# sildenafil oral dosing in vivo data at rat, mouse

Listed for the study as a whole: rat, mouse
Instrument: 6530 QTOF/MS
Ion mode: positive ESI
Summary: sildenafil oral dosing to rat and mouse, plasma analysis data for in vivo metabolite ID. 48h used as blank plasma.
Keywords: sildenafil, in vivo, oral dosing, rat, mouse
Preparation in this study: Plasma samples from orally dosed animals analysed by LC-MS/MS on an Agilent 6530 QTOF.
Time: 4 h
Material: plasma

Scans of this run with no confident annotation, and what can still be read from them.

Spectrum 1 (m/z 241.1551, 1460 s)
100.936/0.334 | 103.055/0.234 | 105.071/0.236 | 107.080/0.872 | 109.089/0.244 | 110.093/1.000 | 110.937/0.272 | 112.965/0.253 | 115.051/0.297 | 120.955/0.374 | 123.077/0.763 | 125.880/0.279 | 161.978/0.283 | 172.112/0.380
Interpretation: Ion formula probably C12H21N2O3+. A better scan would help confirm this. Some main peaks are unassigned, so the spectrum may be mixed.

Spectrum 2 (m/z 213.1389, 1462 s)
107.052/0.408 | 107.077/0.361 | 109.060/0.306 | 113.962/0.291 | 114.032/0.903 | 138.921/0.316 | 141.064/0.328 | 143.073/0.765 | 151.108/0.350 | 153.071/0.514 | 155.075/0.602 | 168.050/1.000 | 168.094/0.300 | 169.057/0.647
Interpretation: No formula scored well. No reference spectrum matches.

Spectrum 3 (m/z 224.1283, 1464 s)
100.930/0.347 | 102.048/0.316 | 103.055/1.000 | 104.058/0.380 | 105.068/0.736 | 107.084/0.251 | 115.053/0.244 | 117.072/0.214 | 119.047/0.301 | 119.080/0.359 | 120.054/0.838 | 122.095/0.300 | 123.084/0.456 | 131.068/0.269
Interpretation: Ion formula probably C12H18NO3+. Some main peaks are unassigned, so the spectrum may be mixed.

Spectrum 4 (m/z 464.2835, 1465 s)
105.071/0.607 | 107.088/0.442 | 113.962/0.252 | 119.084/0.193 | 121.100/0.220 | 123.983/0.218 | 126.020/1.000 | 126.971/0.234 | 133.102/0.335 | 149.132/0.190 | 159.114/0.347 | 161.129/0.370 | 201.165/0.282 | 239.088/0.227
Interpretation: Composition C26H42NO4S+; not identified further.

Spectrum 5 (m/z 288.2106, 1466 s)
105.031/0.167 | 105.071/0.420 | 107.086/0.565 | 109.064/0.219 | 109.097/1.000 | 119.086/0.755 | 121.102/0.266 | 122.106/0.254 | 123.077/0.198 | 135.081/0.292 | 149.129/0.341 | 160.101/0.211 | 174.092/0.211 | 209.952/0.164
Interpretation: No formula scored well. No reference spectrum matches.

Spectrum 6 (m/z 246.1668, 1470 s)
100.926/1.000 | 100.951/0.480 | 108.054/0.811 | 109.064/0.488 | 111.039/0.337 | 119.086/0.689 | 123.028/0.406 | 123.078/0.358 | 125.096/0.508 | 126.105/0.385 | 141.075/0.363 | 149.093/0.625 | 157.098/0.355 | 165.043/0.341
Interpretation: No formula scored well. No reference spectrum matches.

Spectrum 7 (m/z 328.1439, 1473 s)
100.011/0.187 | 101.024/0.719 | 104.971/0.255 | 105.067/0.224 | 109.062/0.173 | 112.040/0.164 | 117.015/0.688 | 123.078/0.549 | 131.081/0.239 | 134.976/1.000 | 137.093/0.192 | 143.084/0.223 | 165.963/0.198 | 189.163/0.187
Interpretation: By mass alone: 131.081 C5H11N2O2+, 112.040 C5H6NO2+. No formula scored well. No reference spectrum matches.

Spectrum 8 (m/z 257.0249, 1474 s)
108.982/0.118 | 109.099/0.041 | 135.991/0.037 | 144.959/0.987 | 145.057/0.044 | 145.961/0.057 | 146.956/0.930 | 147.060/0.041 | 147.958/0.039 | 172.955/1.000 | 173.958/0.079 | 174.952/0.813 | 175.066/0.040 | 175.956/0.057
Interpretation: Reads as inorganic or metal-containing ion. (p = 0.80)

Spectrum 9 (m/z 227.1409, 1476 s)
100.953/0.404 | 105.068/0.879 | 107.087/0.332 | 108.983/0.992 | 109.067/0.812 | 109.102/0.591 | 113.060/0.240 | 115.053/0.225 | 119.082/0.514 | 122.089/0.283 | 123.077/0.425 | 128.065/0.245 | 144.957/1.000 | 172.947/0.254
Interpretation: By mass alone: 119.082 C4H11N2O2+, 113.060 C6H9O2+. No formula scored well. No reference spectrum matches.

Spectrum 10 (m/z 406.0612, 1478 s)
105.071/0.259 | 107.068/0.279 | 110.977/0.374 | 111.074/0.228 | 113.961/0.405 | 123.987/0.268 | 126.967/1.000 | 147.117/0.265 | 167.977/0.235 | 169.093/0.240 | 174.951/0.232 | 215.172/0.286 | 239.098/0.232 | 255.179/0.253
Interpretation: By mass alone: 147.117 C11H15+. No formula scored well. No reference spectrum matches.

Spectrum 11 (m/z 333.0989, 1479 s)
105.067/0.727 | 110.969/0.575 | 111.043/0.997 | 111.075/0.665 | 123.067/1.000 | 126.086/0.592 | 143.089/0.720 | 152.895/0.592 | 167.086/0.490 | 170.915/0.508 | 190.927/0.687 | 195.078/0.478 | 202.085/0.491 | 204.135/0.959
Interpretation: No formula scored well. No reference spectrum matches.

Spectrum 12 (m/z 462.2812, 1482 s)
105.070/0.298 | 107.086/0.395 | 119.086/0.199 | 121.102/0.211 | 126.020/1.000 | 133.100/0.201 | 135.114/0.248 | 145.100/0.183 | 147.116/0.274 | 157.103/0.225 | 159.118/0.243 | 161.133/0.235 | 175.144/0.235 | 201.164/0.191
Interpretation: By mass alone: 161.133 C12H17+, 121.102 C9H13+, 107.086 C8H11+, 105.070 C8H9+. No formula scored well. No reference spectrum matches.

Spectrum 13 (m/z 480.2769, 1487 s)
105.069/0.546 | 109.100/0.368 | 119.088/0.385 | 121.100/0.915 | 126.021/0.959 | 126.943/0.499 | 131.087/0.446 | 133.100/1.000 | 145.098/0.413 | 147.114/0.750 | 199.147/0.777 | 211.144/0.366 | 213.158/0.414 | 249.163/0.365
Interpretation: Composition C26H42NO5S+; not identified further. A better scan would help confirm this.

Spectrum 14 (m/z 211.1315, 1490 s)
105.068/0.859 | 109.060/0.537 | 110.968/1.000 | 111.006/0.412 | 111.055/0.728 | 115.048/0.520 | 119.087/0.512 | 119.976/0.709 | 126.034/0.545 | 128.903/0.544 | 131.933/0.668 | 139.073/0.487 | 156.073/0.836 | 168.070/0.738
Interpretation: No formula scored well. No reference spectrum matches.

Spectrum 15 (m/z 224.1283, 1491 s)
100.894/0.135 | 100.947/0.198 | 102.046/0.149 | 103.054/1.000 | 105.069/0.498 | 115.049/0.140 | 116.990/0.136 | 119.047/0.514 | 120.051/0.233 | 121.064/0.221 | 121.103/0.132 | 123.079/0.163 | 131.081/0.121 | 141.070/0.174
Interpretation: Ion formula probably C12H18NO3+.

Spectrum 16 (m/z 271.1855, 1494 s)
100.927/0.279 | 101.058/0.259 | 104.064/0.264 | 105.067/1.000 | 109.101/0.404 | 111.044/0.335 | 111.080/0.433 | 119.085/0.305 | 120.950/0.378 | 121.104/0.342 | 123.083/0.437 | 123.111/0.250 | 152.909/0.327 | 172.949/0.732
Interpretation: No formula scored well. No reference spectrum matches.

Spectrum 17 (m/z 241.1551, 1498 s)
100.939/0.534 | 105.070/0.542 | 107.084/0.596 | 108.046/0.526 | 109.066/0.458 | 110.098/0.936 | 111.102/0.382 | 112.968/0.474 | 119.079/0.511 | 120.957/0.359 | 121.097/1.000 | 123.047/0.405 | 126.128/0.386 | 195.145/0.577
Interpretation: Ion formula probably C12H21N2O3+. Some main peaks are unassigned, so the spectrum may be mixed.

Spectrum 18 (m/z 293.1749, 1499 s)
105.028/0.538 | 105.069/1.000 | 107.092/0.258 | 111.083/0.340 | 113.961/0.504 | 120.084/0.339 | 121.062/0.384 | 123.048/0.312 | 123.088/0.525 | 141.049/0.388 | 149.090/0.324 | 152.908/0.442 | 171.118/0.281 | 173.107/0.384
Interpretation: Ion formula probably C17H25O4+. Some main peaks are unassigned, so the spectrum may be mixed.

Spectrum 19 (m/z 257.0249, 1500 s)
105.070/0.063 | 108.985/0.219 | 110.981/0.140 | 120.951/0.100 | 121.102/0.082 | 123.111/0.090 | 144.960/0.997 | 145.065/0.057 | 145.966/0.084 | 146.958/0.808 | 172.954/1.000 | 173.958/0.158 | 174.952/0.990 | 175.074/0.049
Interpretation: Reads as inorganic or metal-containing ion. (p = 0.80)

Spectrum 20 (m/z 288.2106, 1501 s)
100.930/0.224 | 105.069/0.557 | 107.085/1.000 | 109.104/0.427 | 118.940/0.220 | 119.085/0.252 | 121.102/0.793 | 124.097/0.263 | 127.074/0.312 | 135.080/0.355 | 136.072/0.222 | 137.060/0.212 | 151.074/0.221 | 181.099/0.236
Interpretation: No formula scored well. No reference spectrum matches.

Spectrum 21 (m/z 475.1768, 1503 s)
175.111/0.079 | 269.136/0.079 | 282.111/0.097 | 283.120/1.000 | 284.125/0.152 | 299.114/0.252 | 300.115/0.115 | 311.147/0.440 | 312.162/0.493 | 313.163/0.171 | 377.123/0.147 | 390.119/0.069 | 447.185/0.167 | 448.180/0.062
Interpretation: Ion C21H27N6O5S+, likely [M+H]+ of C21H26N6O5S; structure open. Class: Benzene and substituted derivatives. (p = 0.74).
Candidates for C21H26N6O5S [M+H]+, with the chance of each: CCCc1nc(C)c2c(=O)[nH]c(-c3cc(S(=O)(=O)N4CCNC(=O)C4)ccc3OCC)nn12 (0.39); other (0.61)
Peaks: 175.111 = C12H15O+; 282.111 = C9H20N3O5S+

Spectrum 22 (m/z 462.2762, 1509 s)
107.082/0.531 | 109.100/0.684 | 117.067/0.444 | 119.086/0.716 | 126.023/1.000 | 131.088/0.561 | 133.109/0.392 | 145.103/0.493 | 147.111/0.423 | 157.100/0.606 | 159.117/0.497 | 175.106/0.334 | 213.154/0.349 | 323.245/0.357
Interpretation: By mass alone: 159.117 C12H15+, 119.086 C9H11+, 107.082 C3H11N2O2+. No formula scored well. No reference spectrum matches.

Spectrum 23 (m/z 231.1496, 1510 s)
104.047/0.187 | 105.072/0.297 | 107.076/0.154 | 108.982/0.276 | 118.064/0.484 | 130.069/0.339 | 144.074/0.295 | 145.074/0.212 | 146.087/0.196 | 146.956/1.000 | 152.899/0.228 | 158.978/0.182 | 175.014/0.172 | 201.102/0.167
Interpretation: No formula scored well. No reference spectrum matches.

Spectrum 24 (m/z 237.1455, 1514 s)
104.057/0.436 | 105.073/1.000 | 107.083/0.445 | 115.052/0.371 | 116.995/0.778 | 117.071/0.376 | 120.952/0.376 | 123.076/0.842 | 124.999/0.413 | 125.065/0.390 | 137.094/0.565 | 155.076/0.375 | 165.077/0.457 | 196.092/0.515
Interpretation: No formula scored well. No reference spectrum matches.

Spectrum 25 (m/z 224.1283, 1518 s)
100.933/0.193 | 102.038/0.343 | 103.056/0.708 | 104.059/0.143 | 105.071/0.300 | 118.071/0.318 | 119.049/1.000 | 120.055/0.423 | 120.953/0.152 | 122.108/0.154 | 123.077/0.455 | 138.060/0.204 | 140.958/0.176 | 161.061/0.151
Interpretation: Ion formula probably C12H18NO3+. Some main peaks are unassigned, so the spectrum may be mixed.

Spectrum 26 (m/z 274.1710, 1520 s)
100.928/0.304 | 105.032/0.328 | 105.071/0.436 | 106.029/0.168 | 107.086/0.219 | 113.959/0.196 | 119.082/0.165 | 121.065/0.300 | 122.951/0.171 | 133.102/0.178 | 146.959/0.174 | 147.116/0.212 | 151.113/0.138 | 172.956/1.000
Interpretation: No formula scored well. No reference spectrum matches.

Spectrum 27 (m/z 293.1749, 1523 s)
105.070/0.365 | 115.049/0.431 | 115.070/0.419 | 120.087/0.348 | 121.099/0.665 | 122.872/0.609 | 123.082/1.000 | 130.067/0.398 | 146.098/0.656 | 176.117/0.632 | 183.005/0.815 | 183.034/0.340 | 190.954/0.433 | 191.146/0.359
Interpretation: Ion formula probably C17H25O4+. Some main peaks are unassigned, so the spectrum may be mixed.

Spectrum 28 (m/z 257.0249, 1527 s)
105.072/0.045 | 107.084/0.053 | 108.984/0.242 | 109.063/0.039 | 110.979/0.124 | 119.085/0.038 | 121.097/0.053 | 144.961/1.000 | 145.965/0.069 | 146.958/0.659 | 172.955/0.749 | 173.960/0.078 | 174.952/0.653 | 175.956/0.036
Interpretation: Reads as inorganic or metal-containing ion. (p = 0.80)

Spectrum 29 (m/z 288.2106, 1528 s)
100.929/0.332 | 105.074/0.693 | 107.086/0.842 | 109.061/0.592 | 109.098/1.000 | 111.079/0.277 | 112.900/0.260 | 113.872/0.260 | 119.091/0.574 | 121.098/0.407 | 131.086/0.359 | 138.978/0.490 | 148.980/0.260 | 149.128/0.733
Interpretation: No formula scored well. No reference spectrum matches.
